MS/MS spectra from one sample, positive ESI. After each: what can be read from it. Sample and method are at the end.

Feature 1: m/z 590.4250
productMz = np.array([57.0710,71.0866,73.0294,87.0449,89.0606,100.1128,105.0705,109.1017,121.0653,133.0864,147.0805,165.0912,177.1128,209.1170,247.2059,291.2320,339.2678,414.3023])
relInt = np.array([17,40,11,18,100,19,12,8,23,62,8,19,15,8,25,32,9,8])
assignment = ["C4H9+","C5H11+","C3H5O2+","C4H7O2+","","","C8H9+","C8H13+","C8H9O+","","C10H11O+","C10H13O2+","","C12H17O3+","C17H27O+","C19H31O2+","",""]
-> Tentatively CCCCCCCCCc1ccc(OCCOCCOCCOCCOCCOCCOCCOCCO)cc1 or a related isomer (C31H56O9, [M+NH4]+). Elutes at 15.0 min.
Candidates for C31H56O9 [M+NH4]+, with the chance of each: CCCCCCCCCc1ccc(OCCOCCOCCOCCOCCOCCOCCOCCO)cc1 (0.42); CCCCCCC(C)(C)c1ccc(OCCOCCOCCOCCOCCOCCOCCOCCO)cc1 (0.07); CCC(C)CCC(CC)c1ccc(OCCOCCOCCOCCOCCOCCOCCOCCO)cc1 (0.03); not listed (0.48)

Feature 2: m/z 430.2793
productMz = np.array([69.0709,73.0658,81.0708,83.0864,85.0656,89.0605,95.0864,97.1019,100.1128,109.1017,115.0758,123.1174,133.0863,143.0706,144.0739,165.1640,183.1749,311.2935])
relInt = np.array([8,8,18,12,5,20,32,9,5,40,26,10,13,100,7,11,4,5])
assignment = ["C5H9+","C4H9O+","C6H9+","C6H11+","C5H9O+","C4H9O2+","C7H11+","C7H13+","","C8H13+","C6H11O2+","C9H15+","C6H13O3+","","","C12H21+","",""]
-> Ion C22H40NO7+, likely [M+NH4]+ of C22H36O7; structure open. Elutes at 15.0 min.

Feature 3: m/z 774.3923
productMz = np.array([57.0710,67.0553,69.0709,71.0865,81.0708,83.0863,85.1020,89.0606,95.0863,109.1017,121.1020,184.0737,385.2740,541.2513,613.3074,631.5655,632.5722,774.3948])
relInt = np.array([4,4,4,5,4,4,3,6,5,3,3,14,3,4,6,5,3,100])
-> Fragments with one fitting formula: 121.1020 C9H13+, 109.1017 C8H13+, 95.0863 C7H11+, 89.0606 C4H9O2+, 85.1020 C6H13+, 83.0863 C6H11+, 81.0708 C6H9+, 71.0865 C5H11+. Often a marker: 89.0606 (polyethylene glycol unit); isomers are possible. No formula scored well. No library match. Elutes at 15.0 min.

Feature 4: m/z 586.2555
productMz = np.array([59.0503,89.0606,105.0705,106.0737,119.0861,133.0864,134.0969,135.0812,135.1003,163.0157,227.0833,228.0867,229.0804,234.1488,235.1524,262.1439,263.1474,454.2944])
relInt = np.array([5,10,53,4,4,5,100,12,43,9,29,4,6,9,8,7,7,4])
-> Fragments with one fitting formula: 135.0812 C9H11O+, 134.0969 C9H12N+, 105.0705 C8H9+, 89.0606 C4H9O2+. No formula scored well. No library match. Elutes at 15.0 min.

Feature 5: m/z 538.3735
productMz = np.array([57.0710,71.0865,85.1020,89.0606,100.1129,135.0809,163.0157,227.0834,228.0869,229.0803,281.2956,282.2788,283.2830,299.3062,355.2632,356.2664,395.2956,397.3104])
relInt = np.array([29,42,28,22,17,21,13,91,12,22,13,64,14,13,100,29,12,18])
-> Ion C30H52NO7+, likely [M+NH4]+ of C30H48O7; structure open. Elutes at 15.0 min.

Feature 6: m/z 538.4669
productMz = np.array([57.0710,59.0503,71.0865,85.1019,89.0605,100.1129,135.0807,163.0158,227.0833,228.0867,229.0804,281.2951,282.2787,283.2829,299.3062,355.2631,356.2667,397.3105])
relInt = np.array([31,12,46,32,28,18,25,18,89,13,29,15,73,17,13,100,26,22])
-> Fragments with one fitting formula: 135.0807 C9H11O+, 100.1129 C6H14N+, 89.0605 C4H9O2+, 85.1019 C6H13+. Often a marker: 89.0605 (polyethylene glycol unit); isomers are possible. No formula scored well. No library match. Elutes at 15.0 min.

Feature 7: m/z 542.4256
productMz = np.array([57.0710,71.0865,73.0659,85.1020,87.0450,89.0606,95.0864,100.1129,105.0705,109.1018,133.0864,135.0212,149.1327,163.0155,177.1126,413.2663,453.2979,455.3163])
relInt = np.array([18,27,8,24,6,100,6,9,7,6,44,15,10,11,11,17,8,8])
assignment = ["C4H9+","C5H11+","C4H9O+","C6H13+","C4H7O2+","C4H9O2+","C7H11+","","C8H9+","C8H13+","C6H13O3+","","C11H17+","","C8H17O4+","","",""]
-> Tentatively CCCCCCCCCCCOCCOCCOCCOCCOCCOCCOCCOCCO or a related isomer (C27H56O9, [M+NH4]+). Class: Organooxygen compounds. Elutes at 15.0 min.
Candidates for C27H56O9 [M+NH4]+, with the chance of each: CCCCCCCCCCCOCCOCCOCCOCCOCCOCCOCCOCCO (0.56); not listed (0.44)

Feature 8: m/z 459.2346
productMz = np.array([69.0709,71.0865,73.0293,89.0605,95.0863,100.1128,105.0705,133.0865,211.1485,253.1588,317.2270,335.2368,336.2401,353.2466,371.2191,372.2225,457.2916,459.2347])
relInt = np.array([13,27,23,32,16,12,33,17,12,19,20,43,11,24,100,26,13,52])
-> Fragments with one fitting formula: 133.0865 C6H13O3+, 105.0705 C8H9+, 100.1128 C6H14N+, 95.0863 C7H11+, 89.0605 C4H9O2+, 73.0293 C3H5O2+. Often a marker: 133.0865 (polyethylene glycol unit), 89.0605 (polyethylene glycol unit); isomers are possible. No formula scored well. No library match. Elutes at 15.0 min.

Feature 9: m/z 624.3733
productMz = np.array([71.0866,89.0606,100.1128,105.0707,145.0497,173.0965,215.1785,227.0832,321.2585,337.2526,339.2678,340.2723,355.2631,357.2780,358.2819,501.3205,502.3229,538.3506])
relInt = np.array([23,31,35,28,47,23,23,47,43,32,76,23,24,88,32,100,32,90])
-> Fragments with one fitting formula: 105.0707 C8H9+, 100.1128 C6H14N+, 89.0606 C4H9O2+. Often a marker: 89.0606 (polyethylene glycol unit); isomers are possible. No formula scored well. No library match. Elutes at 15.0 min.

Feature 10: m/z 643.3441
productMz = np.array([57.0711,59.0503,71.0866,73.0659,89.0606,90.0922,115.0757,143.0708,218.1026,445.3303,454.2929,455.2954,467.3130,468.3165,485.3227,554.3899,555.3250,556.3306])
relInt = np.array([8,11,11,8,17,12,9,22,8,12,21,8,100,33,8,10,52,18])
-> Losses from the precursor: C6H8O6 to 467.3130. Fragments with one fitting formula: 115.0757 C6H11O2+, 90.0922 C4H12NO+, 89.0606 C4H9O2+. Often a marker: 89.0606 (polyethylene glycol unit); isomers are possible. No formula scored well. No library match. Elutes at 15.0 min.

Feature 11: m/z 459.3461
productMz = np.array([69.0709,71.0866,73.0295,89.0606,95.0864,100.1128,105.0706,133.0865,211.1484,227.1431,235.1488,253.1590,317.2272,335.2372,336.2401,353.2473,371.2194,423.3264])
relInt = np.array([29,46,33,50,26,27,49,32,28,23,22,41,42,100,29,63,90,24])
assignment = ["C5H9+","C5H11+","C3H5O2+","","C7H11+","","C8H9+","","C16H19+","C16H19O+","C18H19+","","","","","","","C29H43O2+ (loss of 2 H2O)"]
-> Best ion formula, uncertain: C29H47O4+. Another ion of the same compound would help confirm this. Elutes at 15.0 min.

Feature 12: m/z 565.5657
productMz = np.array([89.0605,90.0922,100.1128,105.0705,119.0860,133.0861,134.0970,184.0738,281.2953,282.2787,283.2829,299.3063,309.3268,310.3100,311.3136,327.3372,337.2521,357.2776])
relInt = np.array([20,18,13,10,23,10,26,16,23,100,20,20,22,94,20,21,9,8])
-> The ion is C36H73N2O2+. Elutes at 15.1 min.

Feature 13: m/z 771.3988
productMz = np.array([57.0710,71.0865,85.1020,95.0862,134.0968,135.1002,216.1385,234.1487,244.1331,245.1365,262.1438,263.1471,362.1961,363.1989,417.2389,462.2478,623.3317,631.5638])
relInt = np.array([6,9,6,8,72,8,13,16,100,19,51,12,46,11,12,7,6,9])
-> Fragments with one fitting formula: 134.0968 C9H12N+, 95.0862 C7H11+, 85.1020 C6H13+. No formula scored well. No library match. Elutes at 15.1 min.

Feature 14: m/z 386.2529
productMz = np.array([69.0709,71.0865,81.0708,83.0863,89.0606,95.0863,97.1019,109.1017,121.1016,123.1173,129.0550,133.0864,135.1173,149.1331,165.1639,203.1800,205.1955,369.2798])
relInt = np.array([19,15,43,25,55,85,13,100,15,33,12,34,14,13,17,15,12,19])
assignment = ["C5H9+","C5H11+","C6H9+","C6H11+","C4H9O2+","C7H11+","C7H13+","C8H13+","C9H13+","C9H15+","C6H9O3+","C6H13O3+","C10H15+","C11H17+","C12H21+","C15H23+","C15H25+",""]
-> Ion C20H36NO6+, likely [M+NH4]+ of C20H32O6; structure open. Elutes at 15.1 min.

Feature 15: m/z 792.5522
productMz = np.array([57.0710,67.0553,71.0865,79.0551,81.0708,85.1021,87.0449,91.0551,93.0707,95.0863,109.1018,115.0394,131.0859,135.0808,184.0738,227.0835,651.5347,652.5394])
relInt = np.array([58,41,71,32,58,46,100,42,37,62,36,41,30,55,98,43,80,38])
assignment = ["C4H9+","C5H7+","C5H11+","C6H7+","C6H9+","C6H13+","C4H7O2+","C7H7+","C7H9+","C7H11+","C8H13+","C5H7O3+","C10H11+","C9H11O+","C5H15NO4P+","C11H16O3P+","",""]
-> Best ion formula, uncertain: C45H79NO8P+. Elutes at 15.1 min.

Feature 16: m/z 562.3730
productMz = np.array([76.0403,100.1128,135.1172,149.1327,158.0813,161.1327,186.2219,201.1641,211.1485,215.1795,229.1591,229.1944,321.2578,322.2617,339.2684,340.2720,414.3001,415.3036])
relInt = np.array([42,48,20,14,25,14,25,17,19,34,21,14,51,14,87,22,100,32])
assignment = ["C2H6NO2+","C6H14N+","C10H15+","C11H17+","C7H12NO3+","C12H17+","C12H28N+","C15H21+","C16H19+","C16H23+","C16H21O+","","C24H33+","","C24H35O+","","C26H40NO3+",""]
-> Ion C32H52NO7+, likely [M+H]+ of C32H51NO7; structure open. Class: Steroids and steroid derivatives. Elutes at 15.1 min.

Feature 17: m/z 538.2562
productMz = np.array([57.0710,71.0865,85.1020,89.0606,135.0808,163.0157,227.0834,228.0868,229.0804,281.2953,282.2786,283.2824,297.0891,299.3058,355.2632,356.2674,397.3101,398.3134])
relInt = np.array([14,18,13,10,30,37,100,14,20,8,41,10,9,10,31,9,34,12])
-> Fragments with one fitting formula: 135.0808 C9H11O+, 89.0606 C4H9O2+, 85.1020 C6H13+. No formula scored well. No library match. Elutes at 15.1 min.

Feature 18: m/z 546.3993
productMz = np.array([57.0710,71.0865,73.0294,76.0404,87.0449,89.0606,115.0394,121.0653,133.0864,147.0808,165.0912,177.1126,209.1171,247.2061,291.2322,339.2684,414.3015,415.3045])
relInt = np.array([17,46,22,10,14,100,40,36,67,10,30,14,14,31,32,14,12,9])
assignment = ["C4H9+","C5H11+","C3H5O2+","","C4H7O2+","","C5H7O3+","C8H9O+","","C10H11O+","C10H13O2+","","C12H17O3+","C17H27O+","C19H31O2+","","C26H40NO3+",""]
-> Tentatively CCCCCCCCCc1ccc(OCCOCCOCCOCCOCCOCCOCCO)cc1 or a related isomer (C29H52O8, [M+NH4]+). Elutes at 15.1 min.
Candidates for C29H52O8 [M+NH4]+, with the chance of each: CCCCCCCCCc1ccc(OCCOCCOCCOCCOCCOCCOCCO)cc1 (0.40); CCCCCCC(C)(C)c1ccc(OCCOCCOCCOCCOCCOCCOCCO)cc1 (0.06); CCC(C)CCC(CC)c1ccc(OCCOCCOCCOCCOCCOCCOCCO)cc1 (0.05); CC(C)CCCCCCc1ccc(OCCOCCOCCOCCOCCOCCOCCO)cc1 (0.03); not listed (0.46)

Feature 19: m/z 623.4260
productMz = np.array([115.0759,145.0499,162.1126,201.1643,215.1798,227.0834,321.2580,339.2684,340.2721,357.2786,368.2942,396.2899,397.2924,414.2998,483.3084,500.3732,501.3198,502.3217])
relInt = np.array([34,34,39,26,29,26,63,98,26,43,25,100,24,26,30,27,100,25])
assignment = ["C6H11O2+","C6H9O4+","C7H16NO3+","C15H21+","C16H23+","","C24H33+","C24H35O+","","C24H37O2+","","C23H40O5+•","","","C25H43N2O7+","","C25H45N2O8+",""]
-> Best ion formula, uncertain: C34H59N2O8+. Another ion of the same compound would help confirm this. Elutes at 15.1 min.

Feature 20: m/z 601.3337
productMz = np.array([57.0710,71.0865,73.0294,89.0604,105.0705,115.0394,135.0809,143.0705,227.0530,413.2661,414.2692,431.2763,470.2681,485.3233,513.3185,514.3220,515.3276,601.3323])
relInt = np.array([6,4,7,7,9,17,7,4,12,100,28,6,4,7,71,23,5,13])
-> Fragments with one fitting formula: 135.0809 C9H11O+, 115.0394 C5H7O3+, 105.0705 C8H9+, 89.0604 C4H9O2+. No formula scored well. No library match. Elutes at 15.1 min.

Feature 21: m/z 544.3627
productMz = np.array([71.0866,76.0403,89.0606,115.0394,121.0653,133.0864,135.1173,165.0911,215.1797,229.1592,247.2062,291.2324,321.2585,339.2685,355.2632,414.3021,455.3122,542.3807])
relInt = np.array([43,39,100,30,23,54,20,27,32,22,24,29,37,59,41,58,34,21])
assignment = ["C5H11+","C2H6NO2+","","C5H7O3+","C8H9O+","","C10H15+","C10H13O2+","C16H23+","C16H21O+","C17H27O+","C19H31O2+","C24H33+","C24H35O+","C24H35O2+","C26H40NO3+","",""]
-> Ion C32H50NO6+, likely [M+H]+ of C32H49NO6; structure open. Elutes at 15.1 min.

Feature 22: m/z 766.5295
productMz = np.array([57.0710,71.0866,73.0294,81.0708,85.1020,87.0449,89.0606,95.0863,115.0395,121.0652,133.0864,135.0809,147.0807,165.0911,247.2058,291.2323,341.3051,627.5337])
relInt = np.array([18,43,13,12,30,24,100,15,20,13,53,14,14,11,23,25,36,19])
assignment = ["C4H9+","C5H11+","C3H5O2+","C6H9+","C6H13+","C4H7O2+","C4H9O2+","C7H11+","C5H7O3+","C8H9O+","C6H13O3+","C9H11O+","C10H11O+","C10H13O2+","C17H27O+","C19H31O2+","C21H41O3+",""]
-> Tentatively CCCCCCCCCc1ccc(OCCOCCOCCOCCOCCOCCOCCOCCOCCOCCOCCOCCO)cc1 or a related isomer (C39H72O13, [M+NH4]+). Class: Phenol ethers. Elutes at 15.1 min.
Candidates for C39H72O13 [M+NH4]+, with the chance of each: CCCCCCCCCc1ccc(OCCOCCOCCOCCOCCOCCOCCOCCOCCOCCOCCOCCO)cc1 (0.34); CCCCCCC(C)(C)c1ccc(OCCOCCOCCOCCOCCOCCOCCOCCOCCOCCOCCOCCO)cc1 (0.10); CCC(C)CCC(CC)c1ccc(OCCOCCOCCOCCOCCOCCOCCOCCOCCOCCOCCOCCO)cc1 (0.06); CCCCC(CCCC)c1ccc(OCCOCCOCCOCCOCCOCCOCCOCCOCCOCCOCCOCCO)cc1 (0.03); not listed (0.47)

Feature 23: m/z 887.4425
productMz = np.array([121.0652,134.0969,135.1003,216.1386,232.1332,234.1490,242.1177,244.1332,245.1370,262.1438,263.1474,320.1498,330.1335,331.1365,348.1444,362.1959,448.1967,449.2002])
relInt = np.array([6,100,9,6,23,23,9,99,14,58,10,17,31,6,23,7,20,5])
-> Fragments with one fitting formula: 134.0969 C9H12N+, 121.0652 C8H9O+. No formula scored well. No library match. Elutes at 15.1 min.

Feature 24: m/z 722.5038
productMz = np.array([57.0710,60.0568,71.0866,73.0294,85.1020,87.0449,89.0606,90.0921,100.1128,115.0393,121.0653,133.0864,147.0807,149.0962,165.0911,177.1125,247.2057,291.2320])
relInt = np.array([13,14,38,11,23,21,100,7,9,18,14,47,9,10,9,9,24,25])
assignment = ["C4H9+","","C5H11+","C3H5O2+","C6H13+","C4H7O2+","C4H9O2+","","","C5H7O3+","C8H9O+","C6H13O3+","C10H11O+","C10H13O+","C10H13O2+","C8H17O4+","C17H27O+","C19H31O2+"]
-> Tentatively CCCCCCCCCc1ccc(OCCOCCOCCOCCOCCOCCOCCOCCOCCOCCOCCO)cc1 or a related isomer (C37H68O12, [M+NH4]+). Elutes at 15.1 min.
Candidates for C37H68O12 [M+NH4]+, with the chance of each: CCCCCCCCCc1ccc(OCCOCCOCCOCCOCCOCCOCCOCCOCCOCCOCCO)cc1 (0.37); CCCCCCC(C)(C)c1ccc(OCCOCCOCCOCCOCCOCCOCCOCCOCCOCCOCCO)cc1 (0.11); CCC(C)CCC(CC)c1ccc(OCCOCCOCCOCCOCCOCCOCCOCCOCCOCCOCCO)cc1 (0.06); not listed (0.46)

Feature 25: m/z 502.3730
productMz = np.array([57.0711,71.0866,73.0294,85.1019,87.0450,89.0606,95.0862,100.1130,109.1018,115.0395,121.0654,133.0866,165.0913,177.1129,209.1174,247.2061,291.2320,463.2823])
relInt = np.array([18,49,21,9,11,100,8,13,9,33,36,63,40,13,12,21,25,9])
assignment = ["C4H9+","C5H11+","C3H5O2+","C6H13+","C4H7O2+","","C7H11+","","C8H13+","C5H7O3+","C8H9O+","","C10H13O2+","","C12H17O3+","C17H27O+","",""]
-> Tentatively CCCCCCCCCc1ccc(OCCOCCOCCOCCOCCOCCO)cc1 or a related isomer (C27H48O7, [M+NH4]+). This scan alone may not settle the call. Elutes at 15.2 min.
Candidates for C27H48O7 [M+NH4]+, with the chance of each: CCCCCCCCCc1ccc(OCCOCCOCCOCCOCCOCCO)cc1 (0.37); CCCCCCC(C)(C)c1ccc(OCCOCCOCCOCCOCCOCCO)cc1 (0.14); CCCCCCCCCc1ccccc1OCCOCCOCCOCCOCCOCCO (0.04); not listed (0.45)

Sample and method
Species: Fusarium fujikuroi
MS platform: Q Exactive
Run details: treatment: conditioned medium of R. solanacearum GMI1000 (ralsolamycin producer); medium: high-nitrogen ICI medium (60 mM NH4NO3); material: culture extract
Project: Fusarium
Keywords: Co-Culture 10% ICI 100% ICI
